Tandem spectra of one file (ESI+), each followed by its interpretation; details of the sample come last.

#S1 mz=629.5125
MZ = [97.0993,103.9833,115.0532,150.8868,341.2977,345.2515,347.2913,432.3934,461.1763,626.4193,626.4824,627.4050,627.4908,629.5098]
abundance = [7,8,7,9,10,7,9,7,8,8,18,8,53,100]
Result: Ranked ion formulas (unconfirmed): C35H69N2O7+ (54% of fragment height). RT = 861 s

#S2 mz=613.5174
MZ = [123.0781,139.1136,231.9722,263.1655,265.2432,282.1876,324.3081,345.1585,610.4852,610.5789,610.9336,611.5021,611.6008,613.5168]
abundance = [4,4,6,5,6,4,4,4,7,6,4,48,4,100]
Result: Best ion formula, uncertain: C40H69O4+. A better scan would help confirm this. RT = 862 s

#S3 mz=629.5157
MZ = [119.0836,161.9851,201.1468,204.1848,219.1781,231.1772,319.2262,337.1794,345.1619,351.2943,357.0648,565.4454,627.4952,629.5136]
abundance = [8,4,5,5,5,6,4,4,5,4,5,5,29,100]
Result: Best ion formula, uncertain: C40H69O5+. RT = 863 s

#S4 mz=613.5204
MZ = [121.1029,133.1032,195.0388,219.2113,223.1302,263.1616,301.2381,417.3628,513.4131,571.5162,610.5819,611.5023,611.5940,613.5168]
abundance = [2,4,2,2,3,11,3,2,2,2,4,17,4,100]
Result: Best ion formula, uncertain: C40H69O4+. A better scan would help confirm this. RT = 865 s

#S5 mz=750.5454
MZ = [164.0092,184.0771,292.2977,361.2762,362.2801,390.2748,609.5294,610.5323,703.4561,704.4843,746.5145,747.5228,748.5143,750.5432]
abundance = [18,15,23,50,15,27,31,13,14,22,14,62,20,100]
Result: Ion formula C43H77NO7P+; adduct and structure open. RT = 865 s

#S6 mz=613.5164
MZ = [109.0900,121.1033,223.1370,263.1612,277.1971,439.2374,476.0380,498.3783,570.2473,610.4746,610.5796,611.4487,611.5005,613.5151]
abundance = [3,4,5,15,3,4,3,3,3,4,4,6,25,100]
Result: Best ion formula, uncertain: C40H69O4+. A better scan would help confirm this. RT = 865 s

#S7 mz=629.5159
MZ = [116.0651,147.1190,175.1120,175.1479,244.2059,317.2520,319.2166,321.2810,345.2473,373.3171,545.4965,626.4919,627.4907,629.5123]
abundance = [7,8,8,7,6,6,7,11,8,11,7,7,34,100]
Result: No annotation. RT = 866 s

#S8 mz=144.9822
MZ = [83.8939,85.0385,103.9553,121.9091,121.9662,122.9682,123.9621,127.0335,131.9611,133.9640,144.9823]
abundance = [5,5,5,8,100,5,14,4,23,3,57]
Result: Likely inorganic or metal-containing ion. Estimated probability 0.80. RT = 867 s

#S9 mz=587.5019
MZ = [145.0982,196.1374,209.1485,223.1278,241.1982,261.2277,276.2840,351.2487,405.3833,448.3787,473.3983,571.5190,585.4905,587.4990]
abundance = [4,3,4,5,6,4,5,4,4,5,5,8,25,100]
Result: Best ion formula, uncertain: C38H67O4+. A better scan would help confirm this. RT = 868 s

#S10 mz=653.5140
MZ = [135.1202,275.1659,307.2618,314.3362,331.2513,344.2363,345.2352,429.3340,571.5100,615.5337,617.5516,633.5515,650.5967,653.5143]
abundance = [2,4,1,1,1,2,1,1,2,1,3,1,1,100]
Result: Best ion formula, uncertain: C40H70NaO5+. This ion alone may not settle the call. RT = 868 s

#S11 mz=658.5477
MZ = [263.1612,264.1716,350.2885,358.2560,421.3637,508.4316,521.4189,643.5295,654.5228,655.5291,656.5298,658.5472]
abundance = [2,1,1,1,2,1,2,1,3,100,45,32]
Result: Best ion formula, uncertain: C40H74NaO5+. The selected precursor is its M+1 isotope peak. RT = 869 s

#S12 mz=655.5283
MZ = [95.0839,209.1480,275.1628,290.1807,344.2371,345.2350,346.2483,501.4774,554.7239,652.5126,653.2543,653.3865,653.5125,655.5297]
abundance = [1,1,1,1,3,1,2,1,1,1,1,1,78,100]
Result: Best ion formula, uncertain: C40H72NaO5+. RT = 869 s

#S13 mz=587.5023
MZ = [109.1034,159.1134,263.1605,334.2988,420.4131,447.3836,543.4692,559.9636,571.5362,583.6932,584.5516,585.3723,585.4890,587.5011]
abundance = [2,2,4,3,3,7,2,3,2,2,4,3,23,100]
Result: Best ion formula, uncertain: C38H67O4+. A better scan would help confirm this. RT = 870 s

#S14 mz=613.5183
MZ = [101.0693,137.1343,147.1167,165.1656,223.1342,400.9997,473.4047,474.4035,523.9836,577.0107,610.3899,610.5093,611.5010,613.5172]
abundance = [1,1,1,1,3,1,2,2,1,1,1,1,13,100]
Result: Best ion formula, uncertain: C40H69O4+. A better scan would help confirm this. RT = 871 s

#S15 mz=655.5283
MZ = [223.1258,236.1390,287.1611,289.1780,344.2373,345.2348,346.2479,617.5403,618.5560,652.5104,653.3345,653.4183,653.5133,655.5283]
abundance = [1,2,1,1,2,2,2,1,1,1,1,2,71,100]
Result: Best ion formula, uncertain: C40H72NaO5+. A better scan would help confirm this. RT = 871 s

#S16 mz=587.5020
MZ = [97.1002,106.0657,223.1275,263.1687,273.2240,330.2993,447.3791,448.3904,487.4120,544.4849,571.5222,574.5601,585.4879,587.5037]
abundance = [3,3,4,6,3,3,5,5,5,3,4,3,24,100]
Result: Best ion formula, uncertain: C38H67O4+. A better scan would help confirm this. RT = 871 s

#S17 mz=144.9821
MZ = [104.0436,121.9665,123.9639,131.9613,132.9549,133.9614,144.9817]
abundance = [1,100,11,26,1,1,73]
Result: Likely inorganic or metal-containing ion. Estimated probability 0.80. RT = 872 s

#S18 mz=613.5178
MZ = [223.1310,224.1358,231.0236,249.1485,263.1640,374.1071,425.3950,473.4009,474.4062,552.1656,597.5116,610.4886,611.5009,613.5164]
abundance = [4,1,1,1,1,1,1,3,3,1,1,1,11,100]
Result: Best ion formula, uncertain: C40H69O4+. A better scan would help confirm this. RT = 872 s

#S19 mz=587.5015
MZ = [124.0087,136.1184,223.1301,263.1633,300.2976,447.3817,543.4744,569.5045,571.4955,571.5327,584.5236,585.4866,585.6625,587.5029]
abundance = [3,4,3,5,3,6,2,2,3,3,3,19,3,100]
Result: Best ion formula, uncertain: C38H67O4+. A better scan would help confirm this. RT = 872 s

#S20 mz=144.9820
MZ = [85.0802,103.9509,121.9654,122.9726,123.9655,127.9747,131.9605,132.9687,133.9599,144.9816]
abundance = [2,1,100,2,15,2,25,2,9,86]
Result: Likely inorganic or metal-containing ion. Estimated probability 0.80. RT = 873 s

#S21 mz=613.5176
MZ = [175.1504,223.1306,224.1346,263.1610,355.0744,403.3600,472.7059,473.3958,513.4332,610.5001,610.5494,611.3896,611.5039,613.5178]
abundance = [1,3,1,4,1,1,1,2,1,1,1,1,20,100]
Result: Best ion formula, uncertain: C40H69O4+. A better scan would help confirm this. RT = 873 s

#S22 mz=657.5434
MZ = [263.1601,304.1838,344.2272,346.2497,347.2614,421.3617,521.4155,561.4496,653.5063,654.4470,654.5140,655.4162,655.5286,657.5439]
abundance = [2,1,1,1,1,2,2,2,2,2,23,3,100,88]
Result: Best ion formula, uncertain: C40H74NaO5+. A better scan would help confirm this. RT = 873 s

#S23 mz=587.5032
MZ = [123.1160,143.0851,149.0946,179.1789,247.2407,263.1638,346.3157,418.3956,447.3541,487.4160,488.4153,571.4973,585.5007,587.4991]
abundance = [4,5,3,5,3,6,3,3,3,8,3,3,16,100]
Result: Best ion formula, uncertain: C38H67O4+. A better scan would help confirm this. RT = 873 s

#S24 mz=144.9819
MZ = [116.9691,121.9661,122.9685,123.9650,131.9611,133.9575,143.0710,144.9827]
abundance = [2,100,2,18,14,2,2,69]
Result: Likely inorganic or metal-containing ion. Estimated probability 0.80. RT = 874 s

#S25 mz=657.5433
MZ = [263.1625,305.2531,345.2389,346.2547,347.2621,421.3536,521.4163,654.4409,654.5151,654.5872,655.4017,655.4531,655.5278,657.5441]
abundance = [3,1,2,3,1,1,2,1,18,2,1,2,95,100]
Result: Best ion formula, uncertain: C40H74NaO5+. A better scan would help confirm this. RT = 874 s

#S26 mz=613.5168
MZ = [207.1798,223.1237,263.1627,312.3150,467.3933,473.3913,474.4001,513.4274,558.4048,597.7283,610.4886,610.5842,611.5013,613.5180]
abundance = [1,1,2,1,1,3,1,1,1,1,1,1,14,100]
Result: Best ion formula, uncertain: C40H69O4+. A better scan would help confirm this. RT = 875 s

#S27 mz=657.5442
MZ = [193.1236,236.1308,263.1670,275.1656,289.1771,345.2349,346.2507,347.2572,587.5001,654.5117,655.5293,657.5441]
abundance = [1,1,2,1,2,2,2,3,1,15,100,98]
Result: Ion formula C40H74NaO5+; adduct and structure open. RT = 875 s

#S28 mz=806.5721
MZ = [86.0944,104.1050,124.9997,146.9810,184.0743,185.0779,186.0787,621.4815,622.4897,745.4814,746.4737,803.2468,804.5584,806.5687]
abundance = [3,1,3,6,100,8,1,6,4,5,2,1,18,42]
label = ["","","","","C5H15NO4P+","","","C34H70O7P+","","","","","","precursor"]
Result: Likely formula C46H80NO8P ([M+H]+, ion C46H81NO8P+). Class: Glycerophospholipids. A better scan would help confirm this. Estimated probability 0.88. RT = 875 s

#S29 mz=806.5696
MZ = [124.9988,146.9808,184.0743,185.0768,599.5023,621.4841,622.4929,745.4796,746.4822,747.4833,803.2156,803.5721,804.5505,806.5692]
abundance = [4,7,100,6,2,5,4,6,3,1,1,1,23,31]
label = ["","","C12H10NO+","","","","C37H69NO4P+","","","","","","","precursor"]
Result: Likely formula C46H80NO8P ([M+H]+, ion C46H81NO8P+). Class: Glycerophospholipids. A better scan would help confirm this. Estimated probability 0.88. RT = 877 s

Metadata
Sample origin: Mus musculus
Mass spectrometer: maXis
Health: obese no IgA
Strain: C57Bl/6
Treatment: high-fat diet
Material: feces
Method: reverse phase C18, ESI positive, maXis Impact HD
Time: 6 months
Antibiotics: none
Extract: ethanol-water (9:1)
Genotype: Iga knockout
Title: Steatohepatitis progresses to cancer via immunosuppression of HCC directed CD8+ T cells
